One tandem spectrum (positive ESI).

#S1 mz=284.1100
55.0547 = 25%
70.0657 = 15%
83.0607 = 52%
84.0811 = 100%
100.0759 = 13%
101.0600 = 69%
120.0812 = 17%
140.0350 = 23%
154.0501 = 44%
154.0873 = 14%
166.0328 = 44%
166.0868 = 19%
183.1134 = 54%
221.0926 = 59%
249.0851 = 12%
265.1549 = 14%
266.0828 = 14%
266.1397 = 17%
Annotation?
Tentative composition C11H19NNaO6+. Another ion of the same compound would help confirm this. Estimated probability 0.53. Observed at 40 s.
Peak formulas, by exact mass: 55.0547 C4H7+ | 70.0657 C4H8N+ | 84.0811 C5H10N+ | 100.0759 C5H10NO+ | 101.0600 C5H9O2+ | 120.0812 C8H10N+ | 140.0350 C6H6NO3+ | 154.0501 C7H8NO3+ | 154.0873 C8H12NO2+ | 166.0868 C9H12NO2+

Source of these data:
Species: Rattus norvegicus
Acquired on: Q Exactive
Preparation in this study: Fecal extracts analysed by reversed-phase C18 LC-MS/MS on a Q Exactive in positive mode.
Material: feces
Treatment: control diet
Data set: ONR Primary - Rat - fecal
